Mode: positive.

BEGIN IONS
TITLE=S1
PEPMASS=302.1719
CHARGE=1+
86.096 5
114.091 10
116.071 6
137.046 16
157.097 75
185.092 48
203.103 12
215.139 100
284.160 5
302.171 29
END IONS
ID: Tentatively Ser-Pro-Val, CC(C)C(NC(=O)C1CCCN1C(=O)C(N)CO)C(=O)O or a related isomer (C13H23N3O5, [M+H]+). Confidence 0.67. RT = 35 s.
Chance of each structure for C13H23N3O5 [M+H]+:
Ser-Pro-Val, CC(C)C(NC(=O)C1CCCN1C(=O)C(N)CO)C(=O)O (0.67)
not listed (0.33)
Peaks:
m/z 86.096 C5H12N+
m/z 114.091 C6H12NO+ (C7H12N2O4 lost)
m/z 116.071 C5H10NO2+ (C8H14N2O3 lost)
m/z 157.097 C7H13N2O2+ (C6H11NO3 lost)
m/z 185.092 C8H13N2O3+ (C5H11NO2 lost)
m/z 203.103 C8H15N2O4+ (C5H9NO lost)
m/z 215.139 C10H19N2O3+ (C3H5NO2 lost)
m/z 284.160 C13H22N3O4+ (H2O lost)
m/z 302.171 C13H24N3O5+ (precursor)

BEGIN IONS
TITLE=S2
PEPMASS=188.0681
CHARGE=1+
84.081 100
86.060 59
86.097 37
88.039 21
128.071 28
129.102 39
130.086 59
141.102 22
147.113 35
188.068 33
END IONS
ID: Low-mass fragments fit 88.039 C3H6NO2+, 86.060 C4H8NO+, 84.081 C5H10N+. No confident formula. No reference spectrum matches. RT = 36 s

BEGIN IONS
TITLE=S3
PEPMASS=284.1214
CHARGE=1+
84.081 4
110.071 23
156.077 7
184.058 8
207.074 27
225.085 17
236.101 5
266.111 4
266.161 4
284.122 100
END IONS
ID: Neutral losses: H2O to 266.111. Low-mass fragments fit 110.071 C5H8N3+, 84.081 C5H10N+. No confident formula. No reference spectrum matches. RT = 36 s

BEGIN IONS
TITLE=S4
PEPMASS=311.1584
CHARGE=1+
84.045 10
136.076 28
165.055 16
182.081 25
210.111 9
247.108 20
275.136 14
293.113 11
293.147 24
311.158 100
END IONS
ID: Likely formula C13H24N2O5 ([M+Na]+, ion C13H24N2NaO5+). This ion alone may not settle the call. Confidence 0.89. RT = 43 s.
Peaks:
m/z 84.045 C4H6NO+
m/z 136.076 C8H10NO+ (C5H14NNaO4 lost)
m/z 165.055 C9H9O3+ (C4H15N2NaO2 lost)
m/z 182.081 C9H12NO3+ (C4H12NNaO2 lost)
m/z 210.111 C9H17NNaO3+ (C4H7NO2 lost)
m/z 293.147 C13H22N2NaO4+ (H2O lost)
m/z 311.158 C13H24N2NaO5+ (precursor)

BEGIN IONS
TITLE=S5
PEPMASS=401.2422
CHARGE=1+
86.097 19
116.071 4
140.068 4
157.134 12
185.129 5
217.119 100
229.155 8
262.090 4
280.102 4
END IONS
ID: Likely formula C18H32N4O6 ([M+H]+, ion C18H33N4O6+). Confidence 0.83. RT = 100 s.
Chance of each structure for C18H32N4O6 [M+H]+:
CCC(C)C(NC(=O)C(C)N)C(=O)N1CCCC1C(=O)NC(C(=O)O)C(C)O (in silico) (0.09)
CC(C)CC(NC(=O)C(C)N)C(=O)N1CCCC1C(=O)NC(C(=O)O)C(C)O (in silico) (0.08)
Ala-Leu-Thr-Pro, CC(C)CC(NC(=O)C(C)N)C(=O)NC(C(=O)N1CCCC1C(=O)O)C(C)O (0.03)
not listed (0.80)
Peaks:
m/z 86.097 C5H12N+
m/z 116.071 C5H10NO2+
m/z 157.134 C8H17N2O+
m/z 185.129 C9H17N2O2+
m/z 217.119 C9H17N2O4+ (C9H16N2O2 lost)
m/z 229.155 C11H21N2O3+ (C7H12N2O3 lost)

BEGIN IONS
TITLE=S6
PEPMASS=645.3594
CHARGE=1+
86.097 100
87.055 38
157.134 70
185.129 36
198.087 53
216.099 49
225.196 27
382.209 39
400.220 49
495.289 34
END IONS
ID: Likely formula C27H48N8O10 ([M+H]+, ion C27H49N8O10+). Confidence 0.90. RT = 114 s.
Peaks:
m/z 86.097 C5H12N+
m/z 87.055 C3H7N2O+
m/z 157.134 C8H17N2O+
m/z 185.129 C9H17N2O2+
m/z 198.087 C8H12N3O3+
m/z 225.196 C13H25N2O+
m/z 400.220 C17H30N5O6+

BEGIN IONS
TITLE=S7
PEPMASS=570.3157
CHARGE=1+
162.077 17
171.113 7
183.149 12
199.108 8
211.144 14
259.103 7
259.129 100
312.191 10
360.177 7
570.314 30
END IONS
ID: No confident formula. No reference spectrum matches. RT = 131 s

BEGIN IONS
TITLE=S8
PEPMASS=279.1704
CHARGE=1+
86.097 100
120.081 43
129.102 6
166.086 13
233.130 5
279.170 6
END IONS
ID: Tentatively H-Leu-Phe-OH, CC(C)CC(N)C(=O)NC(Cc1ccccc1)C(=O)O or a related isomer (C15H22N2O3, [M+H]+). Class: Carboxylic acids and derivatives. Confidence 0.52. RT = 149 s.
Chance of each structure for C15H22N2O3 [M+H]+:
H-Leu-Phe-OH, CC(C)CC(N)C(=O)NC(Cc1ccccc1)C(=O)O (0.52)
H-Ile-Phe, CCC(C)C(N)C(=O)NC(Cc1ccccc1)C(=O)O (0.06)
not listed (0.42)
Peaks:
m/z 86.097 C5H12N+ (C10H11NO3 lost)
m/z 120.081 C8H10N+ (C7H13NO3 lost)
m/z 129.102 C6H13N2O+ (C9H10O2 lost)
m/z 166.086 C9H12NO2+ (C6H11NO lost)
m/z 233.130 C13H17N2O2+ (C2H6O lost)
m/z 279.170 C15H23N2O3+ (precursor)

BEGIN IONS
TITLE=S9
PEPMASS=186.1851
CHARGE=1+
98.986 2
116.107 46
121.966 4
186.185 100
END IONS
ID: Likely formula C11H23NO ([M+H]+, ion C11H24NO+). Confidence 0.89. RT = 292 s.
Peaks:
m/z 116.107 C6H14NO+ (C5H10 lost)
m/z 186.185 C11H24NO+ (precursor)

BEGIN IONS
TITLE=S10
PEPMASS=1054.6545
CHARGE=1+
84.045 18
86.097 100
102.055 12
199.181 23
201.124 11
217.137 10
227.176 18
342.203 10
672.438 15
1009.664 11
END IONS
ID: Low-mass fragments fit 102.055 C4H8NO2+, 86.097 C5H12N+, 84.045 C4H6NO+. No confident formula. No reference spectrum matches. RT = 342 s

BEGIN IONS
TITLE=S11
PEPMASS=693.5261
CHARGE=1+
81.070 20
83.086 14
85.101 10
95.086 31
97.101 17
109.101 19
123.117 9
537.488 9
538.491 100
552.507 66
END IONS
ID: Ion formula C37H75NO8P+; adduct and structure open. What was isolated is the M+1 isotope of that ion. RT = 347 s

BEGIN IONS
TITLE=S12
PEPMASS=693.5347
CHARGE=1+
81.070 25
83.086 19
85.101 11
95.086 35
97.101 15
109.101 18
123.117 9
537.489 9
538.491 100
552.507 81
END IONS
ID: Low-mass fragments fit 123.117 C9H15+, 109.101 C8H13+, 97.101 C7H13+, 95.086 C7H11+, 85.101 C6H13+, 83.086 C6H11+, 81.070 C6H9+. No confident formula. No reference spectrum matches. RT = 353 s

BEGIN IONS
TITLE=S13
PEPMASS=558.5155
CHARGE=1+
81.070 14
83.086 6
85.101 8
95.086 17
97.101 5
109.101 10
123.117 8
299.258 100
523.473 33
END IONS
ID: Low-mass fragments fit 123.117 C9H15+, 109.101 C8H13+, 97.101 C7H13+, 95.086 C7H11+, 85.101 C6H13+, 83.086 C6H11+, 81.070 C6H9+. No confident formula. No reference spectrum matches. RT = 355 s

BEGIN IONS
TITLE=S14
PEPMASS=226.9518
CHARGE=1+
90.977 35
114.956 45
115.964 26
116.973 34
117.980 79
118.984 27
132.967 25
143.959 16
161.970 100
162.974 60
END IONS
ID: Reads as inorganic or metal-containing ion. Confidence 0.80. RT = 466 s

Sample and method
Source: Bacillus subtilis
Acquired on: Q Exactive
Data set: Bacillus-Fungus interaction IV
Repository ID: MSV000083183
